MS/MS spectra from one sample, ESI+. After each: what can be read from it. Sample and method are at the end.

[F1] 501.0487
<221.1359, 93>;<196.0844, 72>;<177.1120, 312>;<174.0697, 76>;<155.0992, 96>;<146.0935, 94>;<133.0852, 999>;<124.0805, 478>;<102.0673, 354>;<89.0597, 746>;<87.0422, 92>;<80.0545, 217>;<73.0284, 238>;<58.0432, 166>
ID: Low-mass fragments fit 89.0597 C4H9O2+, 73.0284 C3H5O2+. Often a marker: 89.0597 (polyethylene glycol unit); isomers are possible. Observed at 266 s.

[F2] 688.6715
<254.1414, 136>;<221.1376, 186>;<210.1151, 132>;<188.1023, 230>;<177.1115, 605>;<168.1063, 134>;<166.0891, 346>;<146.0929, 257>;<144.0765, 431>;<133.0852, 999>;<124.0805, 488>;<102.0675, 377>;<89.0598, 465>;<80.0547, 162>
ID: Low-mass fragments fit 89.0598 C4H9O2+. Often a marker: 89.0598 (polyethylene glycol unit); isomers are possible. Observed at 299 s.

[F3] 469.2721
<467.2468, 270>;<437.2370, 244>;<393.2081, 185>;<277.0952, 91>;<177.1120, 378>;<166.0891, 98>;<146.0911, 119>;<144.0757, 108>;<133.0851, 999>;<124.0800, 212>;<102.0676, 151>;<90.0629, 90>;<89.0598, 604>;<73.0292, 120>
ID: Low-mass fragments fit 89.0598 C4H9O2+. Often a marker: 89.0598 (polyethylene glycol unit); isomers are possible. Observed at 247 s.

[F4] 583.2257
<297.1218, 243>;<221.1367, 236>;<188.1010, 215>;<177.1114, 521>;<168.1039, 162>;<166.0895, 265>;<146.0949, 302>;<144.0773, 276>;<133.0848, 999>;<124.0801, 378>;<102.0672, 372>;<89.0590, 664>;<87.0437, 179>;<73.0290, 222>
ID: Low-mass fragments fit 89.0590 C4H9O2+, 87.0437 C4H7O2+, 73.0290 C3H5O2+. Often a marker: 89.0590 (polyethylene glycol unit); isomers are possible. Observed at 301 s.

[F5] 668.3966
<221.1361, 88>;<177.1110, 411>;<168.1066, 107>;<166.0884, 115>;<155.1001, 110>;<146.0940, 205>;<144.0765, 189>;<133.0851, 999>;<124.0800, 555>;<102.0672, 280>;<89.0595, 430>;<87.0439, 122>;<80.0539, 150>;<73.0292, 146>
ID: Low-mass fragments fit 89.0595 C4H9O2+, 87.0439 C4H7O2+. Often a marker: 89.0595 (polyethylene glycol unit); isomers are possible. Observed at 300 s.

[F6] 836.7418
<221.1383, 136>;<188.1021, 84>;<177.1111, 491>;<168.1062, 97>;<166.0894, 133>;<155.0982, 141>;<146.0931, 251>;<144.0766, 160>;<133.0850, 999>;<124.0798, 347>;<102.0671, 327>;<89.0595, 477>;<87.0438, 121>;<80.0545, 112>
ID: Low-mass fragments fit 89.0595 C4H9O2+, 87.0438 C4H7O2+. Often a marker: 89.0595 (polyethylene glycol unit); isomers are possible. Observed at 288 s.

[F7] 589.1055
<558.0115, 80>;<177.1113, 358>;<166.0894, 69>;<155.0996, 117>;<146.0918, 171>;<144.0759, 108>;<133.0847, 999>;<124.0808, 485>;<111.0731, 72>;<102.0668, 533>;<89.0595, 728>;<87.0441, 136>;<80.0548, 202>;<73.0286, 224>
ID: Low-mass fragments fit 89.0595 C4H9O2+, 87.0441 C4H7O2+, 73.0286 C3H5O2+. Often a marker: 89.0595 (polyethylene glycol unit); isomers are possible. Observed at 274 s.

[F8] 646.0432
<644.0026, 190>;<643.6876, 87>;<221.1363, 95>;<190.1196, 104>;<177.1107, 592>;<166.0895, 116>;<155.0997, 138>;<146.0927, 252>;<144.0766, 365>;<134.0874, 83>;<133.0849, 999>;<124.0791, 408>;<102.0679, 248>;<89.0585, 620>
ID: Low-mass fragments fit 89.0585 C4H9O2+. Often a marker: 89.0585 (polyethylene glycol unit); isomers are possible. Observed at 265 s.

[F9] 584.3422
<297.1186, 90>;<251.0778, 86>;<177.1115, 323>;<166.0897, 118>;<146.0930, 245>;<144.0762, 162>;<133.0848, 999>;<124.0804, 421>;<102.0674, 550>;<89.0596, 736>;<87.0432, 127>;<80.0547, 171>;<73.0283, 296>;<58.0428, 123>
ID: Low-mass fragments fit 89.0596 C4H9O2+, 87.0432 C4H7O2+, 73.0283 C3H5O2+. Often a marker: 89.0596 (polyethylene glycol unit); isomers are possible. Observed at 300 s.

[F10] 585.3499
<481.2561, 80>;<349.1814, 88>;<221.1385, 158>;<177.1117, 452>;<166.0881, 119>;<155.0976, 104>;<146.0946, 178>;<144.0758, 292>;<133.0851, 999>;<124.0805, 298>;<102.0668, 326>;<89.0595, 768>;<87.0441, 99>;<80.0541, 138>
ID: Low-mass fragments fit 89.0595 C4H9O2+, 87.0441 C4H7O2+. Often a marker: 89.0595 (polyethylene glycol unit); isomers are possible. Observed at 259 s.

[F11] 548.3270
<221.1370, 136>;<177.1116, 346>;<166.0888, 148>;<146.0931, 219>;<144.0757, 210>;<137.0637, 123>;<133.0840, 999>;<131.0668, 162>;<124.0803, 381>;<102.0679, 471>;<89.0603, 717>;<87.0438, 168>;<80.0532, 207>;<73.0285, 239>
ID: Low-mass fragments fit 87.0438 C4H7O2+, 73.0285 C3H5O2+. Observed at 298 s.

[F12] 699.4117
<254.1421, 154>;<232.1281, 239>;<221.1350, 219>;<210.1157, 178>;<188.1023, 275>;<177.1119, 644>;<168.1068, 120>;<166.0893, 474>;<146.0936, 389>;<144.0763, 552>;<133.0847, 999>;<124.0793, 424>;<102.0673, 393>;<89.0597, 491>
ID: Low-mass fragments fit 89.0597 C4H9O2+. Often a marker: 89.0597 (polyethylene glycol unit); isomers are possible. Observed at 299 s.

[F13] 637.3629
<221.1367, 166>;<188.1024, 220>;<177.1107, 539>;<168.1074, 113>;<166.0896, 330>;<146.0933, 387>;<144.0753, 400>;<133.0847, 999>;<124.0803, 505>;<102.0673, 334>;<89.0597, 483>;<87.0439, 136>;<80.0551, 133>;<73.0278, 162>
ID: Low-mass fragments fit 89.0597 C4H9O2+, 87.0439 C4H7O2+, 73.0278 C3H5O2+. Often a marker: 89.0597 (polyethylene glycol unit); isomers are possible. Observed at 300 s.

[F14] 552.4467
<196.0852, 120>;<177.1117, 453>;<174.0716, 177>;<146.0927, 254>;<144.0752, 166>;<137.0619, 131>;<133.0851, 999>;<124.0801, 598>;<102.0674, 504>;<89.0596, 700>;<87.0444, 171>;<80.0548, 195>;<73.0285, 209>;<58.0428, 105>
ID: Low-mass fragments fit 89.0596 C4H9O2+, 87.0444 C4H7O2+, 73.0285 C3H5O2+. Often a marker: 89.0596 (polyethylene glycol unit); isomers are possible. Observed at 297 s.

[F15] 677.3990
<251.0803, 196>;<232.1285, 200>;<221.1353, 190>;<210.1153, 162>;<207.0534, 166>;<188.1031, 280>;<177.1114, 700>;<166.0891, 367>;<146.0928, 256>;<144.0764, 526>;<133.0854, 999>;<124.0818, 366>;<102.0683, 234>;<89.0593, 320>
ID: Low-mass fragments fit 89.0593 C4H9O2+. Often a marker: 89.0593 (polyethylene glycol unit); isomers are possible. Observed at 297 s.

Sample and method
Organism or sample type: Homo sapiens
Instrument: impact
Clinical group: inflammatory bowel disease
Material: intestinal biopsy
MassIVE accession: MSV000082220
